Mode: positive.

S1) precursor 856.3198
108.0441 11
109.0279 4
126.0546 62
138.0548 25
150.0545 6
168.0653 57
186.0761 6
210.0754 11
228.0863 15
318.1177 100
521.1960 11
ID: Fragments with one fitting formula: 168.0653 C8H10NO3+, 138.0548 C7H8NO2+, 126.0546 C6H8NO2+, 108.0441 C6H6NO+. Formula: undetermined. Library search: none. Elutes at 2.7 min.

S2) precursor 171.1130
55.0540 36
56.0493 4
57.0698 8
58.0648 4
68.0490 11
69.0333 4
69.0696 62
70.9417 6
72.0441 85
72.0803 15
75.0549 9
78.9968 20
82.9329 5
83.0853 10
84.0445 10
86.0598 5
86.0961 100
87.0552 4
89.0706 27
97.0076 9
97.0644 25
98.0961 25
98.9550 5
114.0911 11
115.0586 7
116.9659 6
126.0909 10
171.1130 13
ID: Neutral losses: CH3NO to 126.0909. Peaks explained: 86.0961 C5H12N+, 72.0441 C3H6NO+. Ion C8H15N2O2+, likely [M+H]+ of C8H14N2O2; structure open. Confidence 0.85. Elutes at 2.5 min.

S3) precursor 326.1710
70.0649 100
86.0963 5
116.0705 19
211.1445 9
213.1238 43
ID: Tentative composition C15H24N3O5+. This ion alone may not settle the call. Confidence 0.84. Elutes at 2.4 min.

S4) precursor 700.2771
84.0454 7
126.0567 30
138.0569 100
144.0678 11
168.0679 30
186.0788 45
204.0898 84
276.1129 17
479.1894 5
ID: Fragments: 479.1894 C24H31O10+, 276.1129 C17H14N3O+. Ion formula C27H46N3O18+; adduct and structure open. Confidence 1.00. Elutes at 2.1 min.

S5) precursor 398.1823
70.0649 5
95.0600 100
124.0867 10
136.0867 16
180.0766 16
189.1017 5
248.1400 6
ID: Peaks explained: 180.0766 C8H10N3O2+, 95.0600 C5H7N2+. Ion C20H24N5O4+, likely [M+H]+ of C20H23N5O4; structure open. Confidence 0.87. Elutes at 2.7 min.

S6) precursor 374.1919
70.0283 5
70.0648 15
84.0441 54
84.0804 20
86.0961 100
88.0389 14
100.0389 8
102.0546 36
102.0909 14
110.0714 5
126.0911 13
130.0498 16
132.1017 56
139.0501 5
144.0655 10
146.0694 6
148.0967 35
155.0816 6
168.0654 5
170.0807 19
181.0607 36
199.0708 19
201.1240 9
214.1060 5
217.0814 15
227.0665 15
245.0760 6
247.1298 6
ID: Assigned ions: 181.0607 C8H9N2O3+, 132.1017 C6H14NO2+, 86.0961 C5H12N+, 84.0441 C4H6NO+. Ion C16H28N3O7+, likely [M+H]+ of C16H27N3O7; structure open. Confidence 0.80. Elutes at 2.4 min.

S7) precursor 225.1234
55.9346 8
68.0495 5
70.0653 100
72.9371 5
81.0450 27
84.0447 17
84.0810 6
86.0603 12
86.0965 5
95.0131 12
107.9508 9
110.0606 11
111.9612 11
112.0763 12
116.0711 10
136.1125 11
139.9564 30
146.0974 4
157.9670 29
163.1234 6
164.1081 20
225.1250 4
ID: Assigned ions: 84.0447 C4H6NO+, 81.0450 C4H5N2+, 70.0653 C4H8N+. Ion C11H17N2O3+, likely [M+H]+ of C11H16N2O3; structure open. Confidence 0.86. Elutes at 2.4 min.

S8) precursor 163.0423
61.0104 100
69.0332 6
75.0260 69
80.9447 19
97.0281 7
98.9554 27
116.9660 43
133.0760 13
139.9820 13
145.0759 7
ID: Fragments: 97.0281 C5H5O2+, 75.0260 C3H7S+, 69.0332 C4H5O+, 61.0104 C2H5S+. Tentatively 5-methylsulfanyl-3-oxopentanoic acid, CSCCC(=O)CC(=O)O (C6H10O3S, [M+H]+). Confidence 0.51. Elutes at 2.6 min.
Structure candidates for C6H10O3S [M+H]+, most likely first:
- 5-methylsulfanyl-3-oxopentanoic acid, CSCCC(=O)CC(=O)O 0.51
- something else 0.49

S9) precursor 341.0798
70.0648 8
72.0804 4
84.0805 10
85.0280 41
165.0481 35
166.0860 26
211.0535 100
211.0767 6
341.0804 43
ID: Neutral losses: C6H8O6 to 165.0481. Formula candidates: C14H17N2O6S+, score 0.88. If right, neutral C14H16N2O6S, [M+H]+. Under C14H17N2O6S+: assigned ions: 211.0535 C9H11N2O2S+, 165.0481 C8H9N2S+, 85.0280 C4H5O2+. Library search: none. Elutes at 2.3 min.

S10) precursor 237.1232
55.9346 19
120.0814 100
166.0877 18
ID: Ion C12H17N2O3+, likely [M+H]+ of C12H16N2O3; structure open. Class: Carboxylic acids and derivatives. This scan alone may not settle the call. Confidence 0.91. Elutes at 2.5 min.
Structure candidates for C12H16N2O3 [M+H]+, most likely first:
- Ala-phe, CC(N)C(=O)NC(Cc1ccccc1)C(=O)O 0.30
- beta-Ala-Phe, NCCC(=O)NC(Cc1ccccc1)C(=O)O 0.03
- something else 0.67

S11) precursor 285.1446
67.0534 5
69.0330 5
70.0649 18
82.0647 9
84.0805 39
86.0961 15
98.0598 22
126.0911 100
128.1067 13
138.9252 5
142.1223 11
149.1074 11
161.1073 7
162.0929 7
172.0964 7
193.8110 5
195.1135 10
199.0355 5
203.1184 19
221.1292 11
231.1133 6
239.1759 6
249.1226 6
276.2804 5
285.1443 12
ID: Neutral losses: CH2O2 + H2O to 221.1292. Ion C13H21N2O5+, likely [M+H]+ of C13H20N2O5; structure open. This scan alone may not settle the call. Confidence 0.86. Elutes at 2.6 min.

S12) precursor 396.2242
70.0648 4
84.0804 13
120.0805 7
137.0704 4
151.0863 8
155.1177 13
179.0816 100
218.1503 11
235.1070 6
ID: Assigned ions: 179.0816 C9H11N2O2+, 155.1177 C8H15N2O+, 84.0804 C5H10N+. Ion C18H30N5O5+, likely [M+H]+ of C18H29N5O5; structure open. Confidence 0.84. Elutes at 2.2 min.

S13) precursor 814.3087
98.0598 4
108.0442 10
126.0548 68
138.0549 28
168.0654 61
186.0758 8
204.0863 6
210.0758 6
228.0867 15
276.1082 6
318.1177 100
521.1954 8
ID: Fragments: 318.1177 C13H20NO8+, 168.0654 C8H10NO3+, 126.0548 C6H8NO2+. Ion C32H52N3O21+, likely [M+H]+ of C32H51N3O21; structure open. Confidence 0.88. Elutes at 2.2 min.

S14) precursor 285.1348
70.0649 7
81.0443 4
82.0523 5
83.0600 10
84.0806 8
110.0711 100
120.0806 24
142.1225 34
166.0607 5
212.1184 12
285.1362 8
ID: Fragment formulas: 212.1184 C13H14N3+, 120.0806 C8H10N+, 110.0711 C5H8N3+, 83.0600 C4H7N2+. Tentatively CYCLO(-HIS-PHE), O=C1NC(Cc2cnc[nH]2)C(=O)NC1Cc1ccccc1 or a related isomer (C15H16N4O2, [M+H]+). Class: Carboxylic acids and derivatives. Confidence 0.67. Elutes at 2.2 min.
Structure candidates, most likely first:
- CYCLO(-HIS-PHE), O=C1NC(Cc2cnc[nH]2)C(=O)NC1Cc1ccccc1 as [M+H]+ 0.67
- Phe-his, NC(Cc1ccccc1)C(=O)NC(Cc1cnc[nH]1)C(=O)O as [M+H-H2O]+ 0.09
- something else 0.24

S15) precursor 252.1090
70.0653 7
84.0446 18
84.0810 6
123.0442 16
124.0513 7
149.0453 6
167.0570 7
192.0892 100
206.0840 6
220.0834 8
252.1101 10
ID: Fragments: 220.0834 C9H10N5O2+, 123.0442 C7H7O2+, 84.0446 C4H6NO+, 70.0653 C4H8N+. Ion C10H14N5O3+, likely [M+H]+ of C10H13N5O3; structure open. Elutes at 2.1 min.

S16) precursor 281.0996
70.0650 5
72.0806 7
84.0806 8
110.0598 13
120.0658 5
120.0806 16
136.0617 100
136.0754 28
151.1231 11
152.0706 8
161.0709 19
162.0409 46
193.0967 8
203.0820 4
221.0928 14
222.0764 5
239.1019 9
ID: Fragments: 162.0409 C6H4N5O+, 136.0617 C5H6N5+, 110.0598 C6H8NO+, 84.0806 C5H10N+. [M+H]+ of C10H12N6O4, probably 3-hydroxy-2-(7H-purin-6-ylcarbamoylamino)butanoic acid, CC(O)C(NC(=O)Nc1ncnc2nc[nH]c12)C(=O)O. Confidence 0.73. Elutes at 2.1 min.
Structure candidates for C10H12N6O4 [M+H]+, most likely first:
- 3-hydroxy-2-(7H-purin-6-ylcarbamoylamino)butanoic acid, CC(O)C(NC(=O)Nc1ncnc2nc[nH]c12)C(=O)O 0.73
- CC(O)C(NC(=O)Nc1ncnc2[nH]ncc12)C(=O)O 0.04
- something else 0.23

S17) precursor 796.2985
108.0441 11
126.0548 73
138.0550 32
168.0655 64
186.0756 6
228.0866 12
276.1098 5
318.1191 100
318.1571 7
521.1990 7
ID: Tentative composition C32H50N3O20+. This ion alone may not settle the call. Confidence 0.79. Elutes at 2.1 min.

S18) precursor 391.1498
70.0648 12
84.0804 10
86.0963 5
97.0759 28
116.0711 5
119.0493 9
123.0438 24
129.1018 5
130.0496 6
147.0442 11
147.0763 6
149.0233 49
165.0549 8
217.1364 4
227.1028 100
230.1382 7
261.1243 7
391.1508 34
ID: Formula candidates: C19H23N2O7+, score 0.82. If right, neutral C19H22N2O7, [M+H]+. Under C19H23N2O7+: fragments: 227.1028 C10H15N2O4+, 149.0233 C8H5O3+, 97.0759 C5H9N2+. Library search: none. Elutes at 2.2 min.

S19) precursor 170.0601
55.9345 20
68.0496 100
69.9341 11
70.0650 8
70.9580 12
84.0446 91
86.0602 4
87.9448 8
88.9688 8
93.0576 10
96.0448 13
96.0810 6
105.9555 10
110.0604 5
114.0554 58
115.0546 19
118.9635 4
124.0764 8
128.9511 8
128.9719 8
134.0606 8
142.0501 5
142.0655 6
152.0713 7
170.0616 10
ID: Main product ions: 142.0655 C10H8N+, 115.0546 C9H7+. Tentative composition C11H8NO+. Possibly formed in the source. Elutes at 2.5 min.

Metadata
Sample origin: Amycolatopsis japonicum
Acquired on: Orbitrap ID-X
Preparation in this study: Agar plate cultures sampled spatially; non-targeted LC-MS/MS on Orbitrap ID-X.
This injection: genotype: EDDS gene deletion mutant; setting: agar plate
Dataset: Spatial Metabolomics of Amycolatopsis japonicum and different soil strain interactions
